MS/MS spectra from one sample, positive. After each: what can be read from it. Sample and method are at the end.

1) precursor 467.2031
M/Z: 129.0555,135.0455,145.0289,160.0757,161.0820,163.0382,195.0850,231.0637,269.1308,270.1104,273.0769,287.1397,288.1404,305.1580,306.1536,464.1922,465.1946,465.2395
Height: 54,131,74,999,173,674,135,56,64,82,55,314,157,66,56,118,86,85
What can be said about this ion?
Precursor loses C6H12O6 to 287.1397. C22H31N2O9+; most likely C22H30N2O9 as [M+H]+. No structure assigned. Observed at 2.9 min.
Possible structures for C22H30N2O9 [M+H]+ (probability): 14% O=C(CCCCC(=O)OC1OC(CO)C(O)C(O)C1O)NCCc1c[nH]c2ccc(O)cc12 (in silico); 4% O=C(O)CCCCC(=O)NCCc1c[nH]c2ccc(OC3OC(CO)C(O)C(O)C3O)cc12 (in silico); 82% none of these

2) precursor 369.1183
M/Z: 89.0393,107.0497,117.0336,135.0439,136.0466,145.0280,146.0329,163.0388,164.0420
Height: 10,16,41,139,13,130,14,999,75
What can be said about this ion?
Fragment formulas: 163.0388 C9H7O3+, 145.0280 C9H5O2+, 135.0439 C8H7O2+, 117.0336 C8H5O+. C17H21O9+; most likely C17H20O9 as [M+H]+. No structure assigned. Likely class: Cinnamic acids and derivatives. Observed at 3.0 min.
Possible structures for C17H20O9 [M+H]+ (probability): 30% Methyl chlorogenate, COC(=O)C1(O)CC(O)C(O)C(OC(=O)C=Cc2ccc(O)c(O)c2)C1; 11% Methyl-4-O-caffeoylquinate, COC(=O)C1(O)CC(O)C(OC(=O)C=Cc2ccc(O)c(O)c2)C(O)C1; 7% 3-O-caffeoyl-1-methylquinic acid, COC1(C(=O)O)CC(O)C(O)C(OC(=O)C=Cc2ccc(O)c(O)c2)C1; 3% COC1(C(=O)O)CC(O)C(OC(=O)C=Cc2ccc(O)c(O)c2)C(O)C1; 3% COC1(C(=O)O)CCC(OC(=O)C=Cc2ccc(O)c(O)c2)C(O)C1O; 46% none of these

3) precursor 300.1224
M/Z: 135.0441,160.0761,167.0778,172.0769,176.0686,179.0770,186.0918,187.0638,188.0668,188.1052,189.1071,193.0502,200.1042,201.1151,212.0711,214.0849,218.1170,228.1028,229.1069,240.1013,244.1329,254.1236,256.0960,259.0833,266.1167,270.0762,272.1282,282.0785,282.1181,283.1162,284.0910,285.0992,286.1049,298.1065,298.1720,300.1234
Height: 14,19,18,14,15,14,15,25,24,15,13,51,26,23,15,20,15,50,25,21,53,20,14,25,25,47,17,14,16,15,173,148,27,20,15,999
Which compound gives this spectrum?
Precursor loses C2H4O2 to 240.1013. Ion formula probably C17H18NO4+. This scan alone may not settle the call. Observed at 3.0 min.

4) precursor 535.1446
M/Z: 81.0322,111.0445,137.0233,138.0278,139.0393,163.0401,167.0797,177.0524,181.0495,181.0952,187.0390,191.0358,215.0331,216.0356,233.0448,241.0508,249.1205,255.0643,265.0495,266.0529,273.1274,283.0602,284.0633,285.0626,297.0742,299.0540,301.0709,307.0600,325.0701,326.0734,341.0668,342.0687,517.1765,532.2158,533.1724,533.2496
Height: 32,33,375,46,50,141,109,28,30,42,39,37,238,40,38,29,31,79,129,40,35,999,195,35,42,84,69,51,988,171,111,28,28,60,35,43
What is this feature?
Peaks explained: 325.0701 C18H13O6+, 283.0602 C16H11O5+. Ion formula probably C25H27O13+. Observed at 3.1 min.

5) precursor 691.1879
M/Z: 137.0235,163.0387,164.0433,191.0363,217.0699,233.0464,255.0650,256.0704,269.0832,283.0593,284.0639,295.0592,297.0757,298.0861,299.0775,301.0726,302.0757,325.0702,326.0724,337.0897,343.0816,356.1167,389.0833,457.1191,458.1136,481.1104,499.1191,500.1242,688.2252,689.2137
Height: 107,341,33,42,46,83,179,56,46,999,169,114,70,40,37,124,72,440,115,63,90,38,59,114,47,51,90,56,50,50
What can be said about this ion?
Main product ions: 325.0702 C18H13O6+, 283.0593 C16H11O5+. Ion formula probably C32H35O17+. Observed at 3.1 min.

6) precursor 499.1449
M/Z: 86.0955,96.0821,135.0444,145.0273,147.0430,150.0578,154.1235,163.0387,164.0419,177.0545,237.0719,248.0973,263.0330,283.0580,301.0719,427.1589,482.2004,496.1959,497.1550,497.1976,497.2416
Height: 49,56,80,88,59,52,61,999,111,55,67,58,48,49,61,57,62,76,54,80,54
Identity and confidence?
Ion formula probably C22H27O13+. This scan alone may not settle the call. Observed at 3.1 min.

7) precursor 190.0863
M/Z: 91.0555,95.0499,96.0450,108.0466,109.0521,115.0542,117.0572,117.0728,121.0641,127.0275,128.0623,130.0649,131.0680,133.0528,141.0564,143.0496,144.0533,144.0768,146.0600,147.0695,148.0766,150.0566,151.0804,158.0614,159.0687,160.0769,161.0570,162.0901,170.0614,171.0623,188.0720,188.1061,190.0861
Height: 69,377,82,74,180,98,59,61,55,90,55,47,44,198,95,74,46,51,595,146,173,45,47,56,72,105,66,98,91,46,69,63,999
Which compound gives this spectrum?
Precursor loses CH2O to 160.0769, C2H2O to 148.0766, C2H5NO2 to 115.0542. Ion formula C11H12NO2+; adduct and structure open. This scan alone may not settle the call. Observed at 3.1 min.

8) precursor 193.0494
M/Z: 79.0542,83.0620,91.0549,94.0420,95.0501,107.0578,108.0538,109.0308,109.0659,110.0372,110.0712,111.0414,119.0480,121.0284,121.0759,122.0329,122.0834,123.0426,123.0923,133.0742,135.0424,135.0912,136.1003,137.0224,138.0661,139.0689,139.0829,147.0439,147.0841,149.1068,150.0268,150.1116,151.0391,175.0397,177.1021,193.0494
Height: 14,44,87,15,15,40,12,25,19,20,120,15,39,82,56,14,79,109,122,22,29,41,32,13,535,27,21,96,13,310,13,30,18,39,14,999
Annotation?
Precursor loses CH2O2 to 147.0439. Fragment formulas: 147.0439 C9H7O2+, 91.0549 C7H7+. C10H9O4+; most likely C10H8O4 as [M+H]+. No structure assigned. Observed at 3.2 min.

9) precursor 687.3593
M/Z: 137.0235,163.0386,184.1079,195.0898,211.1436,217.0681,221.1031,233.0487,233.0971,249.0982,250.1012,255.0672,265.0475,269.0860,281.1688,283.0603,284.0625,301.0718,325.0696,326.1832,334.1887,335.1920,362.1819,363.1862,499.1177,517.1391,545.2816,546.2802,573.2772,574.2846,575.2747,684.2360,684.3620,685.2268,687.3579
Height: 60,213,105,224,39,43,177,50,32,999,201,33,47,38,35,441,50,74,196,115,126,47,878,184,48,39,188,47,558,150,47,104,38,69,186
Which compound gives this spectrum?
Assigned ions: 573.2772 C26H37N8O7+, 545.2816 C25H37N8O6+, 249.0982 C11H13N4O3+, 163.0386 C9H7O3+. C31H47N10O8+; most likely C31H46N10O8 as [M+H]+. No structure assigned. Likely class: Polypeptides. Observed at 3.3 min.

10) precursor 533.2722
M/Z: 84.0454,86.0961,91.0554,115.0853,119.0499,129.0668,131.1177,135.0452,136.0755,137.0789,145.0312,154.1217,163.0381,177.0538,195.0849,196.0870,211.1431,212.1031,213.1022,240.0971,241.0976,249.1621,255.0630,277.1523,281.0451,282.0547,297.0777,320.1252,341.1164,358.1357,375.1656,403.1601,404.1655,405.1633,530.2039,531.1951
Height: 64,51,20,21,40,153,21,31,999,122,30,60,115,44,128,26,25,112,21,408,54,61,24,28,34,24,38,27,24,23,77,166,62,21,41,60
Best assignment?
Main product ions: 240.0971 C10H14N3O4+, 136.0755 C8H10NO+. Ion formula probably C25H37N6O7+. Observed at 3.3 min.

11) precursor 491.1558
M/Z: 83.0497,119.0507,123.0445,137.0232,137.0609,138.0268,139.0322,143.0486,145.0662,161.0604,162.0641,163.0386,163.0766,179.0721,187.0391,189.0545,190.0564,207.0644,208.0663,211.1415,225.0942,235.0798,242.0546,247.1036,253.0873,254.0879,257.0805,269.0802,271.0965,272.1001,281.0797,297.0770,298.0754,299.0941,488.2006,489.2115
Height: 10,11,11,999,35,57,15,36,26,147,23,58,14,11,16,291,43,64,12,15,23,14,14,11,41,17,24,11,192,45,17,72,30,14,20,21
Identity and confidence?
Assigned ions: 271.0965 C16H15O4+, 207.0644 C11H11O4+, 189.0545 C11H9O3+, 163.0386 C9H7O3+, 161.0604 C10H9O2+, 137.0232 C7H5O3+. Ion formula probably C24H27O11+. Observed at 3.4 min.

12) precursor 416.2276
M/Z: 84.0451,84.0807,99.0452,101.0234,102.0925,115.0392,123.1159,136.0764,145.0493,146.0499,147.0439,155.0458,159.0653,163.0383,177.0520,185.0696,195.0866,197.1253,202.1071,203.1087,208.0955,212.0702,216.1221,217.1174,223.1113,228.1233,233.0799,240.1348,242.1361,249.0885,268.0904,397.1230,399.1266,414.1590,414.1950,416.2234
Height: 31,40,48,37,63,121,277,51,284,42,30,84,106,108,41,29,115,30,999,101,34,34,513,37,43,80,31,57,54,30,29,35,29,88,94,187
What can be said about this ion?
C20H34NO8+; most likely C20H33NO8 as [M+H]+. No structure assigned. This scan alone may not settle the call. Observed at 3.4 min.

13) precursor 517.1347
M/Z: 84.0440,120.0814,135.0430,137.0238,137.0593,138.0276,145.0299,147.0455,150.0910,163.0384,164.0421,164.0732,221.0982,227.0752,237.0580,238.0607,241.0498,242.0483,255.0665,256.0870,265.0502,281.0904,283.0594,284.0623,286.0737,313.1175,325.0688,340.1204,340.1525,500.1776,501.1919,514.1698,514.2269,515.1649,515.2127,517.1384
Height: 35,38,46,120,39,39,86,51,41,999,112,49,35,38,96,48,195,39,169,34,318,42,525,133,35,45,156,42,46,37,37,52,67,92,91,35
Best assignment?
C25H25O12+; most likely C25H24O12 as [M+H]+. No structure assigned. This scan alone may not settle the call. Observed at 3.5 min.

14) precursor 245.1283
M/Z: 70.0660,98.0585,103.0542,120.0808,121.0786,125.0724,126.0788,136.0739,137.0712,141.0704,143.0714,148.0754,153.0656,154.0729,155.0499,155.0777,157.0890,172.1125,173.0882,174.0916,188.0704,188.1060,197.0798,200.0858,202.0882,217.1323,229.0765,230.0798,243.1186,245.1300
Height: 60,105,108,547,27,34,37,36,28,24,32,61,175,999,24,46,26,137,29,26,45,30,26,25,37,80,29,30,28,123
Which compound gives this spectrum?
Fragments: 153.0656 C7H9N2O2+, 120.0808 C8H10N+. Likely cyclo(L-Phe-D-Pro), O=C1NC(Cc2ccccc2)C(=O)N2CCCC12 or a close isomer (C14H16N2O2, [M+H]+). Likely class: Carboxylic acids and derivatives. Observed at 3.5 min.
Possible structures for C14H16N2O2 [M+H]+ (probability): 82% cyclo(L-Phe-D-Pro), O=C1NC(Cc2ccccc2)C(=O)N2CCCC12; 18% none of these

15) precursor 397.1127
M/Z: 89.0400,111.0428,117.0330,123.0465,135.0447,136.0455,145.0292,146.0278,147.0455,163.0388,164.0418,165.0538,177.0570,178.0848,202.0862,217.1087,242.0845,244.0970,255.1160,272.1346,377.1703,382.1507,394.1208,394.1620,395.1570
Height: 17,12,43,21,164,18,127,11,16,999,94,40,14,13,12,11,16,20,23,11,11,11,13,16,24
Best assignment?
Main product ions: 163.0388 C9H7O3+, 145.0292 C9H5O2+, 135.0447 C8H7O2+. C18H21O10+; most likely C18H20O10 as [M+H]+. No structure assigned. Observed at 3.6 min.
Possible structures for C18H20O10 [M+H]+ (probability): 10% COC(=O)C12CC(O)C(O)C(O1)C(COC(=O)C=Cc1ccc(O)c(O)c1)O2; 4% CC(=O)OC1(C(=O)O)CC(O)C(OC(=O)C=Cc2ccc(O)c(O)c2)C(O)C1; 3% CC(=O)OC1C(O)CC(O)(C(=O)O)CC1OC(=O)C=Cc1ccc(O)c(O)c1; 83% none of these

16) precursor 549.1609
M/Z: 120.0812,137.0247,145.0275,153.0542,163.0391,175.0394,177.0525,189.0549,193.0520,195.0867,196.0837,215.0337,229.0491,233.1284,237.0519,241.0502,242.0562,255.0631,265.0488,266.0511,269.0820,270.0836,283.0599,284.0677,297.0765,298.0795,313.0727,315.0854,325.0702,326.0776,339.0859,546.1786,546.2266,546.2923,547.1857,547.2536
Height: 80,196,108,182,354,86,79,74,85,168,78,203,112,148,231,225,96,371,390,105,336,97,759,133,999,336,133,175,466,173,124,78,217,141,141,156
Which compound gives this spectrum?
Assigned ions: 325.0702 C18H13O6+, 297.0765 C17H13O5+, 283.0599 C16H11O5+. Ion formula probably C26H29O13+. Observed at 3.6 min.

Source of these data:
Species: Coffea arabica
Instrument: maXis
Study design: Coffee products (ground, whole-bean and brewed) were profiled by untargeted LC-MS/MS as part of a food metabolomics class project. The design compares solid coffee extracts with brewed liquid coffee extracts across commercial products.
Run details: coffee form: ground; material: brewed liquid coffee; method: C18 reverse phase UHPLC, maXis Impact HD, ESI positive; latitude and longitude as deposited: 32.87 N, 117.23 W; extract: ethanol-water (9:1)
Project: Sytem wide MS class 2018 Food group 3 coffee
